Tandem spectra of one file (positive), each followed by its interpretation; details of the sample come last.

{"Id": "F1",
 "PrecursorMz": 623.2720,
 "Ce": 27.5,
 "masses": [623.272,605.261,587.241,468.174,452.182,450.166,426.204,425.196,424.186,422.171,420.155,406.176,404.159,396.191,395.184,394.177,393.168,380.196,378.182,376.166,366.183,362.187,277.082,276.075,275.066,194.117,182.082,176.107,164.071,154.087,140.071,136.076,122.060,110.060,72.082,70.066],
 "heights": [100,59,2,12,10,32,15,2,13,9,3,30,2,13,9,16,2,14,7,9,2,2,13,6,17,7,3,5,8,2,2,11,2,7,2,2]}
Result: Best ion formula, uncertain: C32H39N4O9+.
Fragment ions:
m/z 110.060 C6H8NO+
m/z 136.076 C8H10NO+
m/z 140.071 C7H10NO2+
m/z 164.071 C9H10NO2+
m/z 176.107 C11H14NO+
m/z 182.082 C9H12NO3+
m/z 194.117 C11H16NO2+
m/z 275.066 C13H11N2O5+
m/z 276.075 C13H12N2O5+•
m/z 277.082 C13H13N2O5+
m/z 376.166 C22H22N3O3+
m/z 378.182 C22H24N3O3+
m/z 380.196 C22H26N3O3+
m/z 394.177 C22H24N3O4+
m/z 395.184 C22H25N3O4+•
m/z 396.191 C19H28N2O7+•
m/z 406.176 C23H24N3O4+
m/z 420.155 C23H22N3O5+
m/z 422.171 C23H24N3O5+
m/z 424.186 C23H26N3O5+ loss of C9H13NO4
m/z 426.204 C23H28N3O5+ loss of C9H11NO4
m/z 450.166 C24H24N3O6+ loss of C8H15NO3
m/z 452.182 C24H26N3O6+ loss of C8H13NO3
m/z 605.261 C32H37N4O8+ loss of H2O
m/z 623.272 precursor

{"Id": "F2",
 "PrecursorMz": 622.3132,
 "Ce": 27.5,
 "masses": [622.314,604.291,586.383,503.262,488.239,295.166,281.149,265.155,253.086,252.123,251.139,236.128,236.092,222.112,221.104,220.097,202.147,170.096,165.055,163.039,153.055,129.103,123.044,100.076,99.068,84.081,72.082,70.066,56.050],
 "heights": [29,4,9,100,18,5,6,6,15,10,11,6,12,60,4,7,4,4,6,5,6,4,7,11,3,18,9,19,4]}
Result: Candidate ion formulas, none certain: C34H44N3O8+, score 0.10. Low-mass fragments fit 153.055 C8H9O3+, 123.044 C7H7O2+, 100.076 C5H10NO+, 84.081 C5H10N+. Commonly read as 84.081 (lysine or pipecolate immonium), though other structures fit.

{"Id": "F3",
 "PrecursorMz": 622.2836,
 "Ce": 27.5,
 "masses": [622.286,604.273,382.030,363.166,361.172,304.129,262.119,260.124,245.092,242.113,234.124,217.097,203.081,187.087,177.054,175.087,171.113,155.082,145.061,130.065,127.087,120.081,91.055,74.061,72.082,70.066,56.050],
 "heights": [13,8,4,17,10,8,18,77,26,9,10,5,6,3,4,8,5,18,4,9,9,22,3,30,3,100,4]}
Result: Best ion formula, uncertain: C27H40N7O10+.
Possible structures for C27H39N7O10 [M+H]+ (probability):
CC(O)C(N)C(=O)NC(CC(N)=O)C(=O)NC(Cc1ccccc1)C(=O)NCC(=O)N1CCCC1C(=O)NC(CO)C(=O)O, p=0.20
NCC(=O)N1CCCC1C(=O)NC(CO)C(=O)NC(CCC(N)=O)C(=O)NC(CO)C(=O)NC(Cc1ccccc1)C(=O)O (in silico), p=0.03
not listed, p=0.77
Fragment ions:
m/z 56.050 C3H6N+
m/z 70.066 C4H8N+
m/z 74.061 C3H8NO+
m/z 120.081 C8H10N+
m/z 127.087 C6H11N2O+
m/z 130.065 C9H8N+
m/z 155.082 C7H11N2O2+
m/z 171.113 C8H15N2O2+
m/z 175.087 C10H11N2O+
m/z 177.054 C10H9O3+
m/z 203.081 C11H11N2O2+
m/z 217.097 C12H13N2O2+
m/z 234.124 C12H16N3O2+
m/z 245.092 C13H13N2O3+
m/z 260.124 C10H18N3O5+
m/z 262.119 C13H16N3O3+
m/z 361.172 C14H25N4O7+
m/z 604.273 C27H38N7O9+ loss of H2O
m/z 622.286 precursor

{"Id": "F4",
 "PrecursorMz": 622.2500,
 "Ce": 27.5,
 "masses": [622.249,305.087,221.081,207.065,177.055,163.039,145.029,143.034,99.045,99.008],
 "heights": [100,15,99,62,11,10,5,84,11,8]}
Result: Candidate ion formulas, none certain: C30H40NO13+, score 0.80. If C30H40NO13+: main product ions: 305.087 C12H17O9+, 221.081 C12H13O4+, 207.065 C11H11O4+, 177.055 C10H9O3+, 163.039 C9H7O3+, 145.029 C9H5O2+, 143.034 C6H7O4+, 99.045 C5H7O2+, 99.008 C4H3O3+.

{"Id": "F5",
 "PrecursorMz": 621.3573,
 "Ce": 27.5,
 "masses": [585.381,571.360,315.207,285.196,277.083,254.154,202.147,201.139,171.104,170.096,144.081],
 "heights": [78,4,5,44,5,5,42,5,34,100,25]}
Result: Precursor loses HCl to 585.381. Low-mass fragments fit 170.096 C12H12N+, 144.081 C10H10N+.

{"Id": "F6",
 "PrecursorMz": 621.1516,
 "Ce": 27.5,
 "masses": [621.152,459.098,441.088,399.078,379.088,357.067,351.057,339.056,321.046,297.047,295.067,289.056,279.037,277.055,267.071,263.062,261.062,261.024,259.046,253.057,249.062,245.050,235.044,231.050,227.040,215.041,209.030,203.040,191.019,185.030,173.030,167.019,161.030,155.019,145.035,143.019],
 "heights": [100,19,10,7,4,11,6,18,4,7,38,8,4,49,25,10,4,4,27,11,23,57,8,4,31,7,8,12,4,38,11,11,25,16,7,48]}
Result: Precursor loses C6H10O5 to 459.098, C6H12O6 to 441.088, C12H20O10 to 297.047.

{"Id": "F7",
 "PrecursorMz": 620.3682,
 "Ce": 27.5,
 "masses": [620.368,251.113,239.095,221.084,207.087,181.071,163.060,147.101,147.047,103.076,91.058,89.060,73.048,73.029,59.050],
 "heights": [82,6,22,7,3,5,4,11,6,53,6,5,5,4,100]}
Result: Low-mass fragments fit 147.101 C7H15O3+, 103.076 C5H11O2+.

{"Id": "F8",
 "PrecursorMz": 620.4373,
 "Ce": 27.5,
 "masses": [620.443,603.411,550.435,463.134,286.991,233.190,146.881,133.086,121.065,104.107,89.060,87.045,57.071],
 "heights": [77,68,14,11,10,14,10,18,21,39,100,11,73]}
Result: Precursor loses NH3 to 603.411. Low-mass fragments fit 133.086 C6H13O3+, 121.065 C8H9O+, 104.107 C5H14NO+, 89.060 C4H9O2+, 87.045 C4H7O2+. Commonly read as 133.086 (polyethylene glycol unit), 104.107 (choline), 89.060 (polyethylene glycol unit), though other structures fit.

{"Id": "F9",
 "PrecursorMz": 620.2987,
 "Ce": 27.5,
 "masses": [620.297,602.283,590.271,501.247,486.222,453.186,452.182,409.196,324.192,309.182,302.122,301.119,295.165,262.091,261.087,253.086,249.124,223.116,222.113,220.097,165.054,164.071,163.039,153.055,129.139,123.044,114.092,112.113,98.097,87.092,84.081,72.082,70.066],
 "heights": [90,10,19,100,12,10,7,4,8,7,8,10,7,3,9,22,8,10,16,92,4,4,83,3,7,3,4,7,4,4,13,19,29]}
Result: Low-mass fragments fit 129.139 C7H17N2+, 112.113 C7H14N+, 84.081 C5H10N+.

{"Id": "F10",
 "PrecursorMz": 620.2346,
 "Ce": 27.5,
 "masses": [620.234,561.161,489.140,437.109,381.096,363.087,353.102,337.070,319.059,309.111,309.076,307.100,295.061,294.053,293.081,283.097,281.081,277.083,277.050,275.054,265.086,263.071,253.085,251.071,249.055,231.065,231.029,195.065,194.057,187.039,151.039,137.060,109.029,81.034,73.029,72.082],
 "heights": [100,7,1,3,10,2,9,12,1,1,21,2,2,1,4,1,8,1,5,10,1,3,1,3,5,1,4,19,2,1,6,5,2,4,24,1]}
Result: Precursor loses C3H9N to 561.161. Low-mass fragments fit 109.029 C6H5O2+, 81.034 C5H5O+.

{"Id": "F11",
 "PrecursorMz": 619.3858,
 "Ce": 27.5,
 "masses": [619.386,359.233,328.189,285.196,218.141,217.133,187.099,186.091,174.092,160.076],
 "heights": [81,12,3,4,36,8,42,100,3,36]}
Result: Candidate ion formulas, none certain: C36H51N4O5+, score 0.32.

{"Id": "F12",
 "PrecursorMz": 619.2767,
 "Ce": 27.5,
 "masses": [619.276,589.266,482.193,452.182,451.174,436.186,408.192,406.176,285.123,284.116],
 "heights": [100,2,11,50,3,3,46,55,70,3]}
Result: Ion C33H39N4O8+, likely [M+H]+ of C33H38N4O8; structure open.
Fragment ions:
m/z 285.123 C16H17N2O3+
m/z 406.176 C23H24N3O4+
m/z 408.192 C23H26N3O4+
m/z 452.182 C24H26N3O6+ loss of C9H13NO2
m/z 482.193 C25H28N3O7+ loss of C8H11NO
m/z 619.276 precursor

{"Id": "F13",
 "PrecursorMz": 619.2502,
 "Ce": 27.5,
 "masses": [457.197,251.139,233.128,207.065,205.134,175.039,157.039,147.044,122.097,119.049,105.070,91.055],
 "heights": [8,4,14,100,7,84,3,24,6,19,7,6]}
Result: Candidate ion formulas, none certain: C30H39N2O12+, score 0.35. Low-mass fragments fit 122.097 C8H12N+, 105.070 C8H9+, 91.055 C7H7+.

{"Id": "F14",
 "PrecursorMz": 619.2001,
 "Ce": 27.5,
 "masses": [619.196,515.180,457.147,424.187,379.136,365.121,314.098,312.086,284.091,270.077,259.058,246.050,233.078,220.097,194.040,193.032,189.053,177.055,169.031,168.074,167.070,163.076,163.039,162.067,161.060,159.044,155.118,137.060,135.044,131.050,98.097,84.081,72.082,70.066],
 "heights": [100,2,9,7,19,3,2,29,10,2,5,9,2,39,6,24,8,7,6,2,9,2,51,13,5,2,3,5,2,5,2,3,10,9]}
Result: Precursor loses C6H10O5 to 457.147. Low-mass fragments fit 84.081 C5H10N+.

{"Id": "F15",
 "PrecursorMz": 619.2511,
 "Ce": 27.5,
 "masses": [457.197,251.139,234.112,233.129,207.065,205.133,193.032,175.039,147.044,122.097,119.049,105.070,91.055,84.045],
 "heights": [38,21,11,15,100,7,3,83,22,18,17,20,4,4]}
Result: Precursor loses C6H10O5 to 457.197. Low-mass fragments fit 122.097 C8H12N+, 105.070 C8H9+.

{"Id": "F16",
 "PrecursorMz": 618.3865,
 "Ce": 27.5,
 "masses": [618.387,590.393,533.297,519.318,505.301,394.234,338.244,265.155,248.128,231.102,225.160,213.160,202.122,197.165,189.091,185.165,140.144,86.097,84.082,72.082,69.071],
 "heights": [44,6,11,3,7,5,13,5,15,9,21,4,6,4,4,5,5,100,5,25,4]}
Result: Best ion formula, uncertain: C32H52N5O7+.
Fragment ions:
m/z 72.082 C4H10N+
m/z 84.082 C5H10N+
m/z 86.097 C5H12N+
m/z 140.144 C9H18N+
m/z 185.165 C10H21N2O+
m/z 189.091 C12H13O2+
m/z 197.165 C11H21N2O+
m/z 202.122 C13H16NO+
m/z 225.160 C12H21N2O2+
m/z 231.102 C14H15O3+
m/z 248.128 C14H18NO3+
m/z 265.155 C14H21N2O3+
m/z 338.244 C18H32N3O3+
m/z 394.234 C20H32N3O5+
m/z 533.297 C27H41N4O7+ loss of C5H11N
m/z 590.393 C31H52N5O6+ loss of CO
m/z 618.387 precursor

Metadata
Source given for the study: Selaginella moellendorffii
MS platform: Q Exactive
Data set: Reference metabolome of Selaginella moellendorffii, several tissues, redundant spectra removed
